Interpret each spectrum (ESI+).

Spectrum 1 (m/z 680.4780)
495.2671  16 "C30H40O4P+ loss of C12H27N"
551.3298  19 "C34H48O4P+ loss of C8H19N"
607.3931  25 "C38H56O4P+ loss of C4H11N"
663.4531  100 "C42H64O4P+ loss of NH3"
Likely Tris(2,4-di-tert-butylphenyl)phosphate, CC(C)(C)c1ccc(OP(=O)(Oc2ccc(C(C)(C)C)cc2C(C)(C)C)Oc2ccc(C(C)(C)C)cc2C(C)(C)C)c(C(C)(C)C)c1 or a close isomer (C42H63O4P, [M+NH4]+). Likely class: Organic phosphoric acids and derivatives. Estimated probability 0.78. Observed at 11.4 min.
Possible structures for C42H63O4P [M+NH4]+ (probability): Tris(2,4-di-tert-butylphenyl)phosphate, CC(C)(C)c1ccc(OP(=O)(Oc2ccc(C(C)(C)C)cc2C(C)(C)C)Oc2ccc(C(C)(C)C)cc2C(C)(C)C)c(C(C)(C)C)c1: 0.36 | tris(3,5-ditert-butylphenyl) phosphate, CC(C)(C)c1cc(OP(=O)(Oc2cc(C(C)(C)C)cc(C(C)(C)C)c2)Oc2cc(C(C)(C)C)cc(C(C)(C)C)c2)cc(C(C)(C)C)c1: 0.04 | something else: 0.60

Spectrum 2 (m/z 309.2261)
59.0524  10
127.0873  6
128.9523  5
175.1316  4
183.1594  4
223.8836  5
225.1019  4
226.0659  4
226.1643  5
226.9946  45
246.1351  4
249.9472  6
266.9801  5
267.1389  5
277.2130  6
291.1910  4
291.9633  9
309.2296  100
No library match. No confident formula. Small ions: 127.0873 C6H11N2O+. Observed at 11.3 min.

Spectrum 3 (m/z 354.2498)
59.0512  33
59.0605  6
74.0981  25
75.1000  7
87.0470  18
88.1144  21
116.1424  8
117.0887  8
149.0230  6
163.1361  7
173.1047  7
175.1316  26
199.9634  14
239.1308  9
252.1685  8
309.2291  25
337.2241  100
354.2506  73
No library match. No confident formula. Mass differences fit NH3 to 337.2241, CH3NO to 309.2291. Small ions: 116.1424 C7H18N+, 59.0605 C2H7N2+. Observed at 11.1 min.

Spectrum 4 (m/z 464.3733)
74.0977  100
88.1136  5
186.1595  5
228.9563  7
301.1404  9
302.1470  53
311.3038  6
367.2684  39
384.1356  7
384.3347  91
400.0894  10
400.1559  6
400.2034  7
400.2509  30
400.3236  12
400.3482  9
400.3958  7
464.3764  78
Tentative composition C28H50NO4+. A better scan would help confirm this. Observed at 11.3 min.

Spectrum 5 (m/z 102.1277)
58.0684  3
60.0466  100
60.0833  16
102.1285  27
Tentative composition C6H16N+. Much of the strong signal is not assigned to this ion. Observed at 15.3 min.

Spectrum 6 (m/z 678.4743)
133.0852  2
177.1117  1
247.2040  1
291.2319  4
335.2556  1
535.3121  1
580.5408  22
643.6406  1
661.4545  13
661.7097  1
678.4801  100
Ion C35H68NO11+, likely [M+NH4]+ of C35H64O11; structure open. Observed at 11.8 min.

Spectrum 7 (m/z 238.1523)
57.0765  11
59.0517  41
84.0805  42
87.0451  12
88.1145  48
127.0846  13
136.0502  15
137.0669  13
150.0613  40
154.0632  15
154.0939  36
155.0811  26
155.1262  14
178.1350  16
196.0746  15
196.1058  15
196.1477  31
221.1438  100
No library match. No confident formula. Mass differences fit C3H6 to 196.1058. Small ions: 84.0805 C5H10N+. Observed at 11.2 min.

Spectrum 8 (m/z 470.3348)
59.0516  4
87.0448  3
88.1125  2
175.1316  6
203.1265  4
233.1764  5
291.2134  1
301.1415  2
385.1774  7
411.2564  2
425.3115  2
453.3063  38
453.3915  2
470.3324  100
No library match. Ranked ion formulas (unconfirmed): C26H45N3NaO3+ (61% of fragment height). Mass differences fit NH3 to 453.3063. Small ions: 87.0448 C4H7O2+. Observed at 12.4 min.

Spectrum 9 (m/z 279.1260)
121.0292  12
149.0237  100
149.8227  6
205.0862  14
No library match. Ranked ion formulas (unconfirmed): C12H23O5S+ (54% of fragment height). Observed at 12.1 min.

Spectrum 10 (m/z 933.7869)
551.5040  1
577.5203  12 "C37H69O4+"
579.5359  12 "C37H71O4+"
605.5527  12 "C39H73O4+"
649.5173  1 "C41H70NaO4+"
878.8195  12
930.8103  1
933.7906  100 "precursor"
Tentative composition C59H106NaO6+. Observed at 10.8 min.

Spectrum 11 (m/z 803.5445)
413.2679  69
579.5364  17 "C37H71O4+"
601.5178  25
699.4951  100
699.5938  6
699.6944  10
743.4579  7
803.5477  27 "precursor"
Tentative composition C48H76NaO8+. Estimated probability 0.82. Observed at 10.7 min.

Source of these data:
Source: Mus musculus
Sample metadata: material: retinal tissue; time: 1 year old; genotype: Abca1/Abcg1 double knockout, cone specific
Dataset: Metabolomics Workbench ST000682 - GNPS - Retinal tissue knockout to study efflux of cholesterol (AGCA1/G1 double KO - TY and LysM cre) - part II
